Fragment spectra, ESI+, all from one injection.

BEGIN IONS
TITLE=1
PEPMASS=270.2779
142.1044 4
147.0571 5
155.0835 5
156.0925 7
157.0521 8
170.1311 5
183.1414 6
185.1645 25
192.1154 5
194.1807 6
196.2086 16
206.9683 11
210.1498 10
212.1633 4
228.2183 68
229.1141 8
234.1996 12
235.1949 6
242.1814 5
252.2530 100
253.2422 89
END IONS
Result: Tentative composition C17H36NO+. This scan alone may not settle the call. Much of the strong signal is not assigned to this ion. RT 28.3 min.

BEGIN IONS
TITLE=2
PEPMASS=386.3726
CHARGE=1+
122.9913 4
180.9947 6
195.0278 8
205.0852 6
233.2053 5
235.9036 4
255.1195 12
257.2175 6
296.3212 8
299.2122 5
303.1534 5
313.2213 14
327.2474 14
331.2384 9
343.1183 4
345.1973 5
351.2762 8
355.3331 12
369.3468 100 C22H45N2O2+ (loss of NH3)
370.3104 24
END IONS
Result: Tentative composition C22H48N3O2+. (p = 0.55). RT 28.3 min.

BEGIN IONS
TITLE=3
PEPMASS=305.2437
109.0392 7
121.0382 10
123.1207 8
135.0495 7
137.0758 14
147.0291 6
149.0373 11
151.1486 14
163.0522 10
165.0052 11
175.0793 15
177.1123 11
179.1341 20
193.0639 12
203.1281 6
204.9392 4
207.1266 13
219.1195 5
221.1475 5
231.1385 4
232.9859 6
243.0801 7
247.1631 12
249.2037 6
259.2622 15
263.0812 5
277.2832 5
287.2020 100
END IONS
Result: Composition C18H34NaO2+; not identified further. This ion alone may not settle the call. Much of the strong signal is not assigned to this ion. RT 28.4 min.

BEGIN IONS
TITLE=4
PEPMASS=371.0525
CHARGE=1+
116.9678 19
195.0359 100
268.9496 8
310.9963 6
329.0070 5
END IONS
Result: Reads as metal adduct ion. (p = 0.78). RT 28.4 min.

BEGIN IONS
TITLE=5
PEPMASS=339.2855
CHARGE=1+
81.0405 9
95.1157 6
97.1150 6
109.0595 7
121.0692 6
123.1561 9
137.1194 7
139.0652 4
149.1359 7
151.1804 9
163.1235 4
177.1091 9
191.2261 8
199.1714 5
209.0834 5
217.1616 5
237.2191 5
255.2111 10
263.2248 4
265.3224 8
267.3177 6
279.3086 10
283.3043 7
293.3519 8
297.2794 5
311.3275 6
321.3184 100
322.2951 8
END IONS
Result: Composition C19H40NaO3+; not identified further. This ion alone may not settle the call. RT 28.5 min.

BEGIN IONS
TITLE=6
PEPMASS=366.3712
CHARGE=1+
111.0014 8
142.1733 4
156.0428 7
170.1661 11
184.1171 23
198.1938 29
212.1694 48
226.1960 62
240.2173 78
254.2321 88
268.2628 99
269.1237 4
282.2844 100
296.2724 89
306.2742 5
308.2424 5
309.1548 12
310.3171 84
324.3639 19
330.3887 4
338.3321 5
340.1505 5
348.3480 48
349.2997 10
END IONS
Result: Tentative composition C24H48NO+. This scan alone may not settle the call. Much of the strong signal is not assigned to this ion. RT 28.5 min.

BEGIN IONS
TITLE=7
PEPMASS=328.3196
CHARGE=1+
95.0849 3 C7H11+
97.1009 3 C7H13+
137.0233 3
156.1748 3 C10H22N+ (loss of C10H20O2)
212.2365 3 C14H30N+ (loss of C6H12O2)
215.0699 11
216.0732 6
267.2692 3
282.3155 13 C19H40N+ (loss of CH2O2)
298.3096 16 C19H40NO+ (loss of CH2O)
300.3251 8 C19H42NO+ (loss of CO)
310.3097 64 C20H40NO+ (loss of H2O)
311.2939 24 C20H39O2+ (loss of NH3)
328.3210 100 precursor
END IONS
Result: [M+H]+ of C20H41NO2; a weak lead is NAE 18:0, CCCCCCCCCCCCCCCCCC(=O)NCCO or something close to it. Class: Organonitrogen compounds. (p = 0.69). RT 28.6 min.
Chance of each structure for C20H41NO2 [M+H]+: 0.69 NAE 18:0, CCCCCCCCCCCCCCCCCC(=O)NCCO; 0.31 not listed

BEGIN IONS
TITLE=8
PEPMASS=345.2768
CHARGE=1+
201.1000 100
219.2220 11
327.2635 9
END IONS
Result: Composition C23H37O2+; not identified further. This scan alone may not settle the call. Much of the strong signal is not assigned to this ion. RT 28.7 min.

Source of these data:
Sample origin: Homo sapiens
Acquired on: LTQ Orbitrap Velos
Run details: treatment: MERS-CoV expressing RFP infection; method: lipidomics, positive mode; time: 0 hours; material: Calu-3 2B4 cells
Project: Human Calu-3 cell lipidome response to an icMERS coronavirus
